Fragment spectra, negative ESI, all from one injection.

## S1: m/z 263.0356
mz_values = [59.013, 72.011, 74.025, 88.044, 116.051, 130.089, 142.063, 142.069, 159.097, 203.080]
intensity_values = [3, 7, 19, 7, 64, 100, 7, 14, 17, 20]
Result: By mass alone: 116.051 C8H6N-, 74.025 C2H4NO2-, 72.011 C2H2NO2-. Possible markers: 74.025 (glycinate). Tentative formulas, best first: C10H13Cl2N2O2- (score 0.27, explains 52%). Eluted at 4.2 min.

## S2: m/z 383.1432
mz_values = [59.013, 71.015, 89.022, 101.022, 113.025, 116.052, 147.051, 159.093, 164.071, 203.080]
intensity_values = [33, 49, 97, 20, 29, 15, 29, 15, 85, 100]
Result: Mass differences fit C6H12O6 to 203.080. By mass alone: 113.025 C5H5O3-, 71.015 C3H3O2-, 59.013 C2H3O2-. Possible markers: 113.025 (hexuronic acid or hexose fragment). Eluted at 4.2 min.

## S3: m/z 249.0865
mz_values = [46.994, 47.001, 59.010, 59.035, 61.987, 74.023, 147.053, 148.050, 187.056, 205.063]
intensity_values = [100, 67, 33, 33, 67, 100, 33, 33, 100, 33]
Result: Composition C12H13N2O4-; not identified further. This ion alone may not settle the call. Eluted at 4.2 min.

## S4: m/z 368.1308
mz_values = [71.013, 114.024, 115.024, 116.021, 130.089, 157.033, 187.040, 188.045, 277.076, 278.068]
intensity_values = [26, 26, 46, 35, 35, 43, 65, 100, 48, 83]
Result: By mass alone: 130.089 C6H12NO2-, 71.013 C3H3O2-. Eluted at 4.3 min.

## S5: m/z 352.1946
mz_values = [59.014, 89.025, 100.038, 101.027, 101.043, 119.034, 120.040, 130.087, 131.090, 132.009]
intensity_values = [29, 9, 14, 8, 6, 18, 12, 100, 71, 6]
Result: By mass alone: 89.025 C3H5O3-, 59.014 C2H3O2-. Eluted at 4.3 min.

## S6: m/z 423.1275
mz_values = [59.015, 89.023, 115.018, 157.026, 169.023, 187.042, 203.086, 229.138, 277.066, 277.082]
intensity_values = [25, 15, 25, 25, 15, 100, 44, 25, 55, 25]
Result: By mass alone: 89.023 C3H5O3-, 59.015 C2H3O2-. Eluted at 4.3 min.

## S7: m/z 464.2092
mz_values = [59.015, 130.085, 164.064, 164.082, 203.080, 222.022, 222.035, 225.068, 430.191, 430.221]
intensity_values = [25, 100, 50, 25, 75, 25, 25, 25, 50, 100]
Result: Mass differences fit H2S to 430.221. By mass alone: 59.015 C2H3O2-. Eluted at 4.3 min.

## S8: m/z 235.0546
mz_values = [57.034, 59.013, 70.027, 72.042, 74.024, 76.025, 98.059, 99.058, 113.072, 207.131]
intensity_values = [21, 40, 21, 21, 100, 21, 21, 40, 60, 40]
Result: By mass alone: 74.024 C2H4NO2-, 59.013 C2H3O2-, 57.034 C3H5O-. Possible markers: 74.024 (glycinate). Tentative formulas, best first: C11H11N2O2S- (score 0.47, explains 49%). Eluted at 4.3 min.

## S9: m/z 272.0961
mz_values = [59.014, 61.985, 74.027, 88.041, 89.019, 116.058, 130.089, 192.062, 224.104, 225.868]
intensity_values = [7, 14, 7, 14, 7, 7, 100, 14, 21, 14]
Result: By mass alone: 130.089 C6H12NO2-, 88.041 C3H6NO2-, 59.014 C2H3O2-. Eluted at 4.3 min.

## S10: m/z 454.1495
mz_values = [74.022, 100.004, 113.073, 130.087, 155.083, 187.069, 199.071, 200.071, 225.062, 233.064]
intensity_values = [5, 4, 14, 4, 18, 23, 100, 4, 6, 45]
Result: By mass alone: 113.073 C5H9N2O-. Tentative formulas, best first: C16H28N3O10S- (score 0.28, explains 93%). Eluted at 4.3 min.

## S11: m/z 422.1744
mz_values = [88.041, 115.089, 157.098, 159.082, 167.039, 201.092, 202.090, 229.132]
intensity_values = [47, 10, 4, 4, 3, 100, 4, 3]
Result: By mass alone: 115.089 C5H11N2O-, 88.041 C3H6NO2-. Tentative formulas, best first: C20H28N3O5S- (score 0.18, explains 97%). Eluted at 4.3 min.

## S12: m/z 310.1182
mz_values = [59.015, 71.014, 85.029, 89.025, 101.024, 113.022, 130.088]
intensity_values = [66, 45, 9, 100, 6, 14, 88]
assignment = ["C2H3O2-", "C3H3O2-", "C4H5O2-", "C3H5O3-", "C4H5O3-", "", "C6H12NO2-"]
Result: C11H20NO9-; most likely C11H21NO9 as [M-H]-. No structure assigned. (p = 0.72). Eluted at 4.4 min.

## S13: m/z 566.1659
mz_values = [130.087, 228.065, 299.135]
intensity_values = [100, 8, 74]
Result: Tentative formulas, best first: C22H33NO14P- (score 0.30, explains 100%); C29H28NO11- (score 0.09, explains 96%). Eluted at 4.4 min.

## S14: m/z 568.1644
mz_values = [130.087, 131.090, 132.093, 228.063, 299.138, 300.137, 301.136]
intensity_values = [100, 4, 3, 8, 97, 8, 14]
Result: Tentative formulas, best first: C29H30NO9S- (score 0.09, explains 97%). Eluted at 4.4 min.

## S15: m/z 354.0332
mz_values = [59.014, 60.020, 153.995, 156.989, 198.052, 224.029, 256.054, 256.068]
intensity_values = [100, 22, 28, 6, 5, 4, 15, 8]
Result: Mass differences fit H3PO4 to 256.054. By mass alone: 59.014 C2H3O2-. Eluted at 4.4 min.

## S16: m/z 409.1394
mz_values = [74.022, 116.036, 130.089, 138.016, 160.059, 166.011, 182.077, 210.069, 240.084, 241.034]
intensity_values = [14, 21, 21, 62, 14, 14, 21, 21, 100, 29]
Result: By mass alone: 130.089 C6H12NO2-. Tentative formulas, best first: C14H25N4O8S- (score 0.16, explains 97%). Eluted at 4.5 min.

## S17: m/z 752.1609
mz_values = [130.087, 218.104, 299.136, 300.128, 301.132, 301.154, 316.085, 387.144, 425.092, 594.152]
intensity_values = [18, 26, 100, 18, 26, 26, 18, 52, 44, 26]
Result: Tentative formulas, best first: C39H30NO15- (score 0.45, explains 89%); C32H34NO20- (score 0.14, explains 92%). Eluted at 4.5 min.

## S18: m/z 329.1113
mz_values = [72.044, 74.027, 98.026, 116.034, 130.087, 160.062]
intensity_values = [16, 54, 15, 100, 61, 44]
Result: By mass alone: 116.034 C4H6NO3-, 98.026 C4H4NO2-, 72.044 C3H6NO-. Eluted at 4.5 min.

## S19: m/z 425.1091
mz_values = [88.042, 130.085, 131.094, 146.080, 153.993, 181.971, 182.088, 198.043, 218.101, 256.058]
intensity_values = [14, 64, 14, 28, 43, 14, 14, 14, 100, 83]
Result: Tentative formulas, best first: C13H22N4O10P- (score 0.08, explains 92%). Eluted at 4.5 min.

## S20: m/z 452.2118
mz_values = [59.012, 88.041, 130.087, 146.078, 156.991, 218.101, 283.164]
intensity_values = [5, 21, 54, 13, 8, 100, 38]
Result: By mass alone: 88.041 C3H6NO2-, 59.012 C2H3O2-. Eluted at 4.5 min.

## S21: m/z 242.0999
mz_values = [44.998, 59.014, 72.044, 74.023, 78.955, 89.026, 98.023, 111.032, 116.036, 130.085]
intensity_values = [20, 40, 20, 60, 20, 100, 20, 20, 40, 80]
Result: By mass alone: 72.044 C3H6NO-, 59.014 C2H3O2-. Eluted at 4.5 min.

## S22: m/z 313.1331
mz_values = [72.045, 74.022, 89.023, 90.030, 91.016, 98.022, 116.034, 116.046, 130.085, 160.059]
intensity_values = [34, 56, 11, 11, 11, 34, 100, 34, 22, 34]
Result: By mass alone: 116.034 C4H6NO3-, 89.023 C3H5O3-, 72.045 C3H6NO-. Eluted at 4.5 min.

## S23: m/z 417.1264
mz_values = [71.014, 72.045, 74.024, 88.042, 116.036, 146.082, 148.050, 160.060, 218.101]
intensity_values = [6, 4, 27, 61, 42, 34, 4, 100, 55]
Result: By mass alone: 146.082 C6H12NO3-, 74.024 C2H4NO2-, 71.014 C3H3O2-. Possible markers: 74.024 (glycinate). Eluted at 4.5 min.

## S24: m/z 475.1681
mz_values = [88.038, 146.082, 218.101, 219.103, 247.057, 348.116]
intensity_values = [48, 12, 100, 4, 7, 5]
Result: By mass alone: 146.082 C6H12NO3-. Tentative formulas, best first: C18H27N4O11- (score 0.17, explains 92%). Eluted at 4.5 min.

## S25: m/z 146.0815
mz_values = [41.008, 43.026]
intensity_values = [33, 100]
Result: Composition C6H12NO3-; not identified further. This scan alone may not settle the call. Some main peaks are unassigned, so the spectrum may be mixed. Eluted at 4.5 min.

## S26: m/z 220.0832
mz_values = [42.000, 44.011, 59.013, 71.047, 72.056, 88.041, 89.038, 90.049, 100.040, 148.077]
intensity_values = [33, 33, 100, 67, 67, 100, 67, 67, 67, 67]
assignment = ["CNO-", "", "C2H3O2-", "", "", "C3H6NO2-", "C7H5-", "", "C4H6NO2-", ""]
Result: Tentative composition C8H14NO6-. (p = 0.75). Eluted at 4.5 min.

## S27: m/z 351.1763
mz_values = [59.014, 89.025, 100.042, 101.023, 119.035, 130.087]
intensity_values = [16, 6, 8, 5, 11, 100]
assignment = ["C2H3O2-", "C3H5O3-", "", "C4H5O3-", "C4H7O4-", "C6H12NO2-"]
Result: Tentative composition C14H27N2O8-. (p = 0.52). Eluted at 4.5 min.

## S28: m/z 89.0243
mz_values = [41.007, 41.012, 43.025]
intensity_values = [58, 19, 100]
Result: Tentative composition C3H5O3-. Some main peaks are unassigned, so the spectrum may be mixed. Eluted at 4.5 min.

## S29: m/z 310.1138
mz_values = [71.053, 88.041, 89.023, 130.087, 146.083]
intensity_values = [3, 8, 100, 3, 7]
assignment = ["", "C3H6NO2-", "C3H5O3-", "", "C6H12NO3-"]
Result: Tentative composition C11H20NO9-. (p = 0.70). Eluted at 4.5 min.

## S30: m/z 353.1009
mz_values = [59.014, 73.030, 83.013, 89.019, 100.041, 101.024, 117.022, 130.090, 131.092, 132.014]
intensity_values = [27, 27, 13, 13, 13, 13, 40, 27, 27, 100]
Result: By mass alone: 100.041 C4H6NO2-, 73.030 C3H5O2-, 59.014 C2H3O2-. Eluted at 4.5 min.

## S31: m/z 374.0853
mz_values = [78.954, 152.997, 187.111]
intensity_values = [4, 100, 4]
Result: Tentative formulas, best first: C11H21NO11P- (score 0.47, explains 85%). Eluted at 4.5 min.

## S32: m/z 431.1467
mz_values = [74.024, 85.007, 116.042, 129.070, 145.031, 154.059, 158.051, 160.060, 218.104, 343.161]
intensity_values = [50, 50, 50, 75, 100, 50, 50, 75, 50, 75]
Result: By mass alone: 74.024 C2H4NO2-. Possible markers: 74.024 (glycinate). Eluted at 4.5 min.

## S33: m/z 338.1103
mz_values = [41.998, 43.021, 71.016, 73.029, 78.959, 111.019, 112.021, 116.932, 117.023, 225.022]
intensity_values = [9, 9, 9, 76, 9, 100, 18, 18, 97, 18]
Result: By mass alone: 111.019 C4H3N2O2-, 73.029 C3H5O2-. Eluted at 4.6 min.

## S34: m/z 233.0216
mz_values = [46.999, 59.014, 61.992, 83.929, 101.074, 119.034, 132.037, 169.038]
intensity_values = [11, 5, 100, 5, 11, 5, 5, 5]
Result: By mass alone: 59.014 C2H3O2-. Tentative formulas, best first: C8H10O6P- (score 0.82, explains 52%). The first would be C8H11O6P as [M-H]-. Eluted at 4.6 min.

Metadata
Organism: Homo sapiens
Acquired on: ABI Sciex 6600 TripleTOF
Preparation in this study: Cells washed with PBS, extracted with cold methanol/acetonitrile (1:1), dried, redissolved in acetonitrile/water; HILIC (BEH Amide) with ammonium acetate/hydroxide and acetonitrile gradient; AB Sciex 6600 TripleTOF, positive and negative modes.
Genotype: wild type
Material: Cultured cells
Strain: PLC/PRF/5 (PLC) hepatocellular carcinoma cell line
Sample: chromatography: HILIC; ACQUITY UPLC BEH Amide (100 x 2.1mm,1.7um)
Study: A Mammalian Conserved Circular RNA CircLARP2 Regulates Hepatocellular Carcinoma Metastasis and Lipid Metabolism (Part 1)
